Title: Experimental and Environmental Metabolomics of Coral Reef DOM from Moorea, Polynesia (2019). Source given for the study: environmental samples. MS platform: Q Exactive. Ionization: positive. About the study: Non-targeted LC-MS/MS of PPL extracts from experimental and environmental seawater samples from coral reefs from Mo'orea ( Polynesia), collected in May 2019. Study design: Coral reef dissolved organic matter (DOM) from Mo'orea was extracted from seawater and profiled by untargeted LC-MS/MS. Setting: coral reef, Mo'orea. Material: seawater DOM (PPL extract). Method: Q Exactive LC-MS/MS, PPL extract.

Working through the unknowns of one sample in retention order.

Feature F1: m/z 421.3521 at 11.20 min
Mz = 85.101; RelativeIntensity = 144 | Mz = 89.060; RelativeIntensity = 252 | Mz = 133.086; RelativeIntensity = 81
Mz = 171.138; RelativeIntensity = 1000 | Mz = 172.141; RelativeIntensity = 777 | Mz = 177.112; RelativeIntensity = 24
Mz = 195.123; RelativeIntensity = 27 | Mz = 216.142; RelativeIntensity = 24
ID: Fragments: 171.138 C10H19O2+, 85.101 C6H13+. Ion C23H49O6+, likely [M+H]+ of C23H48O6; structure open.
Structure candidates for C23H48O6 [M+H]+, most likely first: 2-[2-[2-[2-(2-tridecoxyethoxy)ethoxy]ethoxy]ethoxy]ethanol, CCCCCCCCCCCCCOCCOCCOCCOCCOCCO (26%); other (74%)

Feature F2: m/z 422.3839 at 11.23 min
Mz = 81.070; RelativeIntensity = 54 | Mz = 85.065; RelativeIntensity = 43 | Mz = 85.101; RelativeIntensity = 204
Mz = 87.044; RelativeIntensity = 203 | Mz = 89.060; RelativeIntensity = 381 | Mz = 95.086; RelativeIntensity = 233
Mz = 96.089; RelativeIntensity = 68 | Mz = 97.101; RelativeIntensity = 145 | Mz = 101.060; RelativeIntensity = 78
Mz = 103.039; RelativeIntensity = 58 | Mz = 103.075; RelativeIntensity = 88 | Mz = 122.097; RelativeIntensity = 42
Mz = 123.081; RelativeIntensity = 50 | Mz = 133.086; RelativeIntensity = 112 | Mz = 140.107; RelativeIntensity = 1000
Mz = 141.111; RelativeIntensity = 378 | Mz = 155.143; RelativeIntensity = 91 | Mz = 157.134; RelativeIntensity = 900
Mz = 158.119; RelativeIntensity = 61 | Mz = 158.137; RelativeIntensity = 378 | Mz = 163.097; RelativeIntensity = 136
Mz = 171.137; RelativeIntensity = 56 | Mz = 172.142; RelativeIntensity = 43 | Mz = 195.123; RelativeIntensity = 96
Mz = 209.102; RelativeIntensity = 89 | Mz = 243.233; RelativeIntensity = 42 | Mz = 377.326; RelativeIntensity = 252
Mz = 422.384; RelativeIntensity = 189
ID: Neutral losses: C2H7N to 377.326. Ion formula probably C23H52NO5+. A better scan would help confirm this.

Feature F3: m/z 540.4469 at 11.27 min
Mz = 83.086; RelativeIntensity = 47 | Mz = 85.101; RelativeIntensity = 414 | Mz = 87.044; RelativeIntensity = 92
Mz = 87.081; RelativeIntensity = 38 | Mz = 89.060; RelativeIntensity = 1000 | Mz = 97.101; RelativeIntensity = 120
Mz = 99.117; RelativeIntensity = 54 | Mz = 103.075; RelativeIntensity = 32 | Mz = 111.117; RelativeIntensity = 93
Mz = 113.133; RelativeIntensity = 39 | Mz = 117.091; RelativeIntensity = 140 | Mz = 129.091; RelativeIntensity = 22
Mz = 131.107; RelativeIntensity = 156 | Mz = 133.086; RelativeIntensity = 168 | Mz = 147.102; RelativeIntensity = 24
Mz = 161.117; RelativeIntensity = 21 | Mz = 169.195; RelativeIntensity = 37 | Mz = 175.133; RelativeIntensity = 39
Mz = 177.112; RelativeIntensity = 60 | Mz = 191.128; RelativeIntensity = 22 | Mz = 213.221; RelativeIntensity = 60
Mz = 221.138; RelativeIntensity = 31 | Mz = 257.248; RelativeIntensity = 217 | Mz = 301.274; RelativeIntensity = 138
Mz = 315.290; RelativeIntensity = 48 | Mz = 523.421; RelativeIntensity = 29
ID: Fragments: 257.248 C16H33O2+, 85.101 C6H13+. Tentatively CCCCCCCCCCCCCCOCCOCCOCCOCCOCCOCCOCCO or a related isomer (C28H58O8, [M+NH4]+). Likely class: Organooxygen compounds.
Structure candidates for C28H58O8 [M+NH4]+, most likely first: CCCCCCCCCCCCCCOCCOCCOCCOCCOCCOCCOCCO (16%); CCCCCCCCCCCCOCC(C)OCC(C)OCCOCCOCCOCCOCCO (6%); other (78%)
